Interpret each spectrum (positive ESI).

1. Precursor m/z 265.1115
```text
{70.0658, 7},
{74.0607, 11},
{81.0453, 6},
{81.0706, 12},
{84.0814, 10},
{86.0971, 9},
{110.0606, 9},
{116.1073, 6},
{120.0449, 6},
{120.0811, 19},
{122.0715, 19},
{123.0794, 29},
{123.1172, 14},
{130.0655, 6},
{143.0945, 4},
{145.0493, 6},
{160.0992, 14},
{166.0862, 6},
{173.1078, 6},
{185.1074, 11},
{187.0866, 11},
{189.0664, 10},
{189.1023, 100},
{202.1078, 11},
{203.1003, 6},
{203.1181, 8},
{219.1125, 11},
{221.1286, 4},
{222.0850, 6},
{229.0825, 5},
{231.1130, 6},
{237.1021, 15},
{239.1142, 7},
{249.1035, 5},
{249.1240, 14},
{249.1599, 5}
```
Tentative formulas, best first: C12H17N4OS+ (74% of fragment height). Under C12H17N4OS+: peaks explained: 203.1181 C12H15N2O+, 189.1023 C11H13N2O+, 187.0866 C11H11N2O+, 185.1074 C12H13N2+, 173.1078 C11H13N2+, 130.0655 C9H8N+, 123.1172 C9H15+, 122.0715 C6H8N3+, 120.0811 C8H10N+, 120.0449 C7H6NO+, 116.1073 C6H14NO+, 110.0606 C6H8NO+, 86.0971 C5H12N+, 84.0814 C5H10N+, 81.0706 C6H9+, 81.0453 C4H5N2+, 74.0607 C3H8NO+, 70.0658 C4H8N+. It comes off at 7.6 min.

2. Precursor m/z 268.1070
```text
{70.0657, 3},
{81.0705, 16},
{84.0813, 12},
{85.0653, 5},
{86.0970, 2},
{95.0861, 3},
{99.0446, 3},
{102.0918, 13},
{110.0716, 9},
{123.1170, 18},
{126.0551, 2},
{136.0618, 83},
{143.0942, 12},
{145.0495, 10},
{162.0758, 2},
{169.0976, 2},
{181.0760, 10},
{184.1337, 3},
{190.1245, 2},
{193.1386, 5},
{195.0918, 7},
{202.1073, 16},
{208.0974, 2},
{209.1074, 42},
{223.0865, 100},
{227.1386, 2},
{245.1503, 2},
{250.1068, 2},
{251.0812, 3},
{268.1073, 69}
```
Losses from the precursor: CH3NO to 223.0865. Small ions: 136.0618 C5H6N5+, 110.0716 C5H8N3+, 102.0918 C5H12NO+, 84.0813 C5H10N+, 81.0705 C6H9+. It comes off at 7.6 min.

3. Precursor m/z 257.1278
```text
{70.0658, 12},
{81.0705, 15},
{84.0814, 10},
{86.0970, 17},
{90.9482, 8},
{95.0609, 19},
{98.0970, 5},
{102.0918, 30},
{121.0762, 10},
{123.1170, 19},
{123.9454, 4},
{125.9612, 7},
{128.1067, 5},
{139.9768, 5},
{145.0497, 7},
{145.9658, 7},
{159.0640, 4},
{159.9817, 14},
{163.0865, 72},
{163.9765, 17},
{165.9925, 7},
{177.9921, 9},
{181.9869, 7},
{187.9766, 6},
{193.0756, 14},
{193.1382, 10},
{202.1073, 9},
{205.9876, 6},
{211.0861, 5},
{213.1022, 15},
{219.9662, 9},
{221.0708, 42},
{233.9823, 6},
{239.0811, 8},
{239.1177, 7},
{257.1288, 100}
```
Small ions: 123.1170 C9H15+, 121.0762 C7H9N2+, 102.0918 C5H12NO+, 98.0970 C6H12N+, 95.0609 C5H7N2+, 86.0970 C5H12N+, 84.0814 C5H10N+, 81.0705 C6H9+, 70.0658 C4H8N+. It comes off at 7.6 min.

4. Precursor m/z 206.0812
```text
{70.0658, 15} C4H8N+,
{84.0814, 3},
{84.9604, 4},
{88.1126, 13},
{91.0547, 7} C7H7+,
{93.0704, 7} C7H9+,
{95.0495, 3},
{103.0546, 3},
{105.0702, 4},
{107.0495, 4},
{108.0528, 2},
{110.0603, 2},
{110.0717, 7},
{120.0810, 5} C8H10N+,
{121.0650, 100} C8H9O+,
{132.0446, 2},
{134.0598, 5} C8H8NO+,
{134.0966, 4} C9H12N+,
{136.0758, 3},
{148.0752, 8} C9H10NO+,
{148.1122, 2},
{149.0599, 11} C9H9O2+,
{150.0913, 2},
{152.0704, 5} C8H10NO2+,
{162.0538, 3},
{162.0913, 9} C10H12NO+,
{162.1277, 4},
{163.0748, 4},
{166.0859, 3},
{180.1018, 5},
{190.0483, 4},
{190.0861, 18},
{190.1228, 9},
{190.1419, 5},
{191.0279, 21},
{191.0450, 4}
```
Tentative composition C11H12NO3+. Estimated probability 0.65. It comes off at 7.7 min.

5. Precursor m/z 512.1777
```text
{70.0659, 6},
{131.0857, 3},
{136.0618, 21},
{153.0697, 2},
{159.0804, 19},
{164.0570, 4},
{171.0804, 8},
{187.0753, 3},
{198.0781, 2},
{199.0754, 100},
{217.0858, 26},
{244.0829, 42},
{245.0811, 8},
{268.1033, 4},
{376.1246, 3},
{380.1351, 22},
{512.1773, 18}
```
Losses from the precursor: C5H8O4 to 380.1351. Small ions: 136.0618 C5H6N5+. Tentative formulas, best first: C24H26N5O8+ (94% of fragment height). It comes off at 7.6 min.

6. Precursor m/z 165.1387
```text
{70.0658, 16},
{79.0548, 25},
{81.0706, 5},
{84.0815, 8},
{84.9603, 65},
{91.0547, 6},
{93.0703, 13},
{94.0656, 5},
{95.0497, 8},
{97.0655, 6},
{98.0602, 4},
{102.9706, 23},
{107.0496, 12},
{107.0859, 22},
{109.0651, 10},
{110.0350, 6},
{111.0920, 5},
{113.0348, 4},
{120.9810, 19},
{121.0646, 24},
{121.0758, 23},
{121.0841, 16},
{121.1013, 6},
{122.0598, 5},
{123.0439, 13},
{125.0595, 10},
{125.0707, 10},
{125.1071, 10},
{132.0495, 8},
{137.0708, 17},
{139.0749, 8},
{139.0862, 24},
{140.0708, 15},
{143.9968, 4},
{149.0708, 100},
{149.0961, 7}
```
Tentative composition C10H17N2+. This scan alone may not settle the call. Some main peaks are unassigned, so the spectrum may be mixed. It comes off at 7.6 min.

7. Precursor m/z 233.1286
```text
{70.0658, 11} C4H8N+,
{79.0549, 8} C6H7+,
{81.0341, 20} C5H5O+,
{86.0970, 15} C5H12N+,
{91.0547, 24} C7H7+,
{93.0704, 9} C7H9+,
{95.0496, 13} C6H7O+,
{103.0547, 9} C8H7+,
{105.0703, 28} C8H9+,
{107.0494, 25} C7H7O+,
{115.0546, 14} C9H7+,
{119.0494, 19} C8H7O+,
{121.0650, 25} C8H9O+,
{131.0492, 10} C9H7O+,
{133.0285, 9} C8H5O2+,
{133.0650, 20} C9H9O+,
{135.0442, 8} C8H7O2+,
{136.0620, 16},
{136.0758, 31} C8H10NO+,
{147.0441, 25} C9H7O2+,
{149.0599, 25} C9H9O2+,
{160.0997, 14} C10H12N2+•,
{161.0596, 22} C10H9O2+,
{162.0910, 16} C10H12NO+,
{175.0390, 27},
{175.0860, 12} C10H11N2O+,
{177.0545, 12},
{189.0542, 25},
{189.1122, 15},
{191.0339, 13},
{203.0814, 8} C11H11N2O2+,
{205.0495, 10},
{207.1130, 14} C11H15N2O2+,
{217.0490, 10},
{217.1025, 21},
{217.1337, 100}
```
Tentative composition C13H17N2O2+. This ion alone may not settle the call. Estimated probability 0.87. It comes off at 7.6 min.

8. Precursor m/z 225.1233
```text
{70.0658, 74} C4H8N+,
{81.0704, 4},
{82.0658, 4},
{84.0450, 67} C4H6NO+,
{84.0814, 6} C5H10N+,
{86.0970, 50} C5H12N+,
{91.0547, 24} C7H7+,
{95.0607, 7} C5H7N2+,
{110.0603, 9} C6H8NO+,
{113.0712, 8} C5H9N2O+,
{116.0708, 94} C5H10NO2+,
{121.0762, 6} C7H9N2+,
{123.1169, 5} C9H15+,
{125.0710, 21} C6H9N2O+,
{130.0653, 6} C9H8N+,
{131.0605, 4} C8H7N2+,
{137.0708, 7} C7H9N2O+,
{139.0863, 6} C7H11N2O+,
{149.0708, 16} C8H9N2O+,
{153.1386, 8} C9H17N2+,
{155.0815, 4},
{157.0973, 10} C7H13N2O2+,
{163.1238, 3},
{167.0819, 15} C8H11N2O2+,
{171.1254, 4},
{181.0970, 16} C9H13N2O2+,
{181.1336, 14} C10H17N2O+,
{182.0966, 5},
{185.0922, 100} C8H13N2O3+,
{199.1232, 12},
{199.1802, 5},
{203.9389, 4},
{209.0916, 10} C10H13N2O3+,
{209.1077, 30},
{209.1290, 27},
{209.1654, 3}
```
Tentative composition C11H17N2O3+. Estimated probability 0.78. It comes off at 7.6 min.

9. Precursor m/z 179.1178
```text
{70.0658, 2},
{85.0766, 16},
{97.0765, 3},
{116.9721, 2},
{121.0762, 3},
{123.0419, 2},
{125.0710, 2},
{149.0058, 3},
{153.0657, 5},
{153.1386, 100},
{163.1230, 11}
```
Tentative composition C10H15N2O+. Some main peaks are unassigned, so the spectrum may be mixed. It comes off at 7.6 min.

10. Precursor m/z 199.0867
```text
{70.0657, 1},
{72.0814, 3},
{81.0453, 1} C4H5N2+,
{82.0657, 1},
{86.0970, 1},
{93.0453, 1},
{100.0762, 1},
{103.0546, 4} C8H7+,
{113.0348, 5},
{115.0544, 1} C9H7+,
{117.0701, 5} C9H9+,
{125.0599, 1},
{125.0710, 2},
{128.0620, 1},
{129.0699, 2} C10H9+,
{139.0756, 1},
{141.0004, 1},
{142.0653, 1},
{143.0730, 4} C10H9N+•,
{144.0807, 14} C10H10N+,
{145.0649, 2} C10H9O+,
{153.0657, 2},
{153.1019, 1},
{154.0651, 3} C11H8N+,
{155.0603, 1},
{165.0659, 1},
{169.0759, 6} C11H9N2+,
{171.0916, 28} C11H11N2+,
{172.0756, 12} C11H10NO+,
{187.0867, 1},
{197.0708, 1},
{199.0865, 100} C12H11N2O+ precursor
```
Ion C12H11N2O+, likely [M+H]+ of C12H10N2O; structure open. Estimated probability 0.85. It comes off at 7.7 min.

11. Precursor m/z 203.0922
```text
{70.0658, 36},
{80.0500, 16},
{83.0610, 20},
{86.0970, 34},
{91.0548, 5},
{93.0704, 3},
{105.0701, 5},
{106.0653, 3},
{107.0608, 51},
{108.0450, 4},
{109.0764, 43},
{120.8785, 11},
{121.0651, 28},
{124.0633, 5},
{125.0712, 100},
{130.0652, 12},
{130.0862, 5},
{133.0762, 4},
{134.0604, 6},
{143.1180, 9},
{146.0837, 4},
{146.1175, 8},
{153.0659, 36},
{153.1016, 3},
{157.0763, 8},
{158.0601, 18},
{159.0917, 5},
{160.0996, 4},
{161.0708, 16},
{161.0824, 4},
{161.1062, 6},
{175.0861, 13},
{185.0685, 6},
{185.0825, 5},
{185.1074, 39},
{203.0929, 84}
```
Tentative formulas, best first: C10H11N4O+ (65% of fragment height). The first would be C10H10N4O as [M+H]+. Under C10H11N4O+: fragment formulas: 185.0825 C10H9N4+, 161.0708 C9H9N2O+, 134.0604 C8H8NO+, 130.0652 C9H8N+, 125.0712 C6H9N2O+, 121.0651 C8H9O+, 109.0764 C6H9N2+, 108.0450 C6H6NO+, 107.0608 C6H7N2+, 105.0701 C8H9+, 91.0548 C7H7+, 83.0610 C4H7N2+, 80.0500 C5H6N+, 70.0658 C4H8N+. It comes off at 7.6 min.

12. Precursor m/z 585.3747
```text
{81.0705, 9} C6H9+,
{84.0814, 18} C5H10N+,
{99.0446, 2},
{102.0918, 100} C5H12NO+,
{123.1170, 15} C9H15+,
{128.1072, 6} C7H14NO+,
{145.0496, 16} C6H9O4+,
{184.1698, 3},
{202.1074, 38} C9H16NO4+,
{228.1231, 3},
{284.1853, 5} C15H26NO4+,
{302.1970, 3},
{467.3473, 3},
{485.3608, 3},
{585.3752, 75} C30H53N2O9+ precursor
```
Tentative composition C30H53N2O9+. Estimated probability 0.69. It comes off at 7.6 min.
Ranked candidates for C30H52N2O9 [M+H]+: 10% CC1(C)CC(OC(=O)CCC(=O)OC2CC(C)(C)N(CCOC(=O)CCC(=O)O)C(C)(C)C2)CC(C)(C)N1CCO (in silico); 90% not listed

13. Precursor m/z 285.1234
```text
{70.0658, 3} C4H8N+,
{72.0816, 2} C4H10N+,
{81.0705, 2} C6H9+,
{84.0814, 3} C5H10N+,
{86.0971, 2},
{98.0970, 2} C6H12N+,
{112.0395, 5} C5H6NO2+,
{121.0651, 3} C8H9O+,
{122.0602, 7} C7H8NO+,
{123.1171, 2},
{132.0117, 2},
{134.0603, 3} C8H8NO+,
{145.0496, 2},
{146.0602, 5} C9H8NO+,
{158.0601, 4} C10H8NO+,
{159.0638, 3},
{160.0723, 2},
{165.0656, 3} C8H9N2O2+,
{169.0760, 12} C11H9N2+,
{174.0219, 5},
{195.0918, 37} C13H11N2+,
{202.1071, 3},
{205.0757, 3} C14H9N2+,
{206.0839, 4} C14H10N2+•,
{207.0917, 12} C14H11N2+,
{208.0992, 3},
{218.0841, 3},
{219.0917, 9} C15H11N2+,
{221.1075, 7} C15H13N2+,
{225.1025, 3} C14H13N2O+,
{227.1182, 3} C14H15N2O+,
{239.1181, 2} C15H15N2O+,
{239.1752, 2},
{249.1020, 4} C16H13N2O+,
{267.1122, 15},
{285.1233, 100} C16H17N2O3+ precursor
```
Ion C16H17N2O3+, likely [M+H]+ of C16H16N2O3; structure open. Estimated probability 0.84. It comes off at 7.7 min.
Ranked candidates for C16H16N2O3 [M+H]+: 12% 4-benzo[g]quinoxalin-3-ylbutane-1,2,3-triol, OCC(O)C(O)Cc1cnc2cc3ccccc3cc2n1; 12% 5-(9H-pyrido[3,4-b]indol-1-yl)pent-4-ene-1,2,3-triol, OCC(O)C(O)C=Cc1nccc2c1[nH]c1ccccc12; 76% not listed

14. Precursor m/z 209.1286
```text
{70.0658, 71} C4H8N+,
{72.0814, 33} C4H10N+,
{82.0656, 11} C5H8N+,
{84.0814, 20} C5H10N+,
{85.0403, 15} C3H5N2O+,
{86.0606, 14} C4H8NO+,
{86.0969, 25} C5H12N+,
{91.0546, 9} C7H7+,
{98.0605, 13} C5H8NO+,
{109.0763, 18} C6H9N2+,
{113.1078, 16} C6H13N2+,
{120.0809, 19} C8H10N+,
{123.0550, 20} C6H7N2O+,
{133.0756, 15} C8H9N2+,
{137.0593, 26} C8H9O2+,
{137.0708, 32} C7H9N2O+,
{137.1073, 24} C8H13N2+,
{141.1023, 47} C7H13N2O+,
{147.0913, 19} C9H11N2+,
{151.0747, 10} C9H11O2+,
{151.0862, 24} C8H11N2O+,
{151.1230, 29} C9H15N2+,
{155.1172, 12} C8H15N2O+,
{163.0874, 17} C9H11N2O+,
{165.0647, 18},
{165.1015, 26},
{167.1175, 10} C9H15N2O+,
{170.0599, 10},
{175.0864, 11} C10H11N2O+,
{179.1174, 10} C10H15N2O+,
{183.0916, 13},
{183.1124, 12} C9H15N2O2+,
{193.0427, 12},
{193.0603, 12},
{193.0974, 58} C10H13N2O2+,
{193.1337, 100}
```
The ion is C11H17N2O2+. Likely class: Carboxylic acids and derivatives. This scan alone may not settle the call. Estimated probability 0.96. It comes off at 7.6 min.

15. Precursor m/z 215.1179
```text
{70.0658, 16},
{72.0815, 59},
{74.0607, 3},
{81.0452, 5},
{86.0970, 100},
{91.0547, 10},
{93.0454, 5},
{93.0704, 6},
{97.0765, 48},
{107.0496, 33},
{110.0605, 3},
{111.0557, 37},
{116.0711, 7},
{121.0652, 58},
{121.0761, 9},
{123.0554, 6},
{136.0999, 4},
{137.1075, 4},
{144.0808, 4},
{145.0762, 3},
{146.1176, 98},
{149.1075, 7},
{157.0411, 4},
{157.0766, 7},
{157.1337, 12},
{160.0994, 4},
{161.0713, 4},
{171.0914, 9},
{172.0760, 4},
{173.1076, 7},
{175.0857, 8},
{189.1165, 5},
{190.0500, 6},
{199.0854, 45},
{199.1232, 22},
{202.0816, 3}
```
The ion is C13H15N2O+. This scan alone may not settle the call. It comes off at 7.7 min.

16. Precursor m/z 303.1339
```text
{182.0837, 2},
{195.0915, 100} C13H11N2+,
{206.0836, 4},
{207.0915, 12} C14H11N2+,
{224.0941, 2},
{225.1019, 5} C14H13N2O+,
{267.1123, 3},
{285.1230, 60} C16H17N2O3+,
{303.1335, 42} C16H19N2O4+ precursor
```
[M+H]+ of C16H18N2O4; best candidate, uncertain: Aspergillspin B, OCC(O)C(O)CC(O)c1nccc2c1[nH]c1ccccc12. Likely class: Harmala alkaloids. Estimated probability 0.62. It comes off at 7.7 min.
Ranked candidates for C16H18N2O4 [M+H]+: 62% Aspergillspin B, OCC(O)C(O)CC(O)c1nccc2c1[nH]c1ccccc12; 38% not listed

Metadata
Acquired on: Q Exactive
Study design: Streptomyces species, including clavulanic acid producers, were grown on solid media and extracted with methanol (M) or PBS. Extracts were compared by untargeted LC-MS/MS to link metabolites to biosynthetic gene clusters. Runs include overexpression and knockout strains versus wild type, several media, environmental samples, media controls and blanks.
Sample: medium: MYM; run type: medium control; extract: methanol
Title: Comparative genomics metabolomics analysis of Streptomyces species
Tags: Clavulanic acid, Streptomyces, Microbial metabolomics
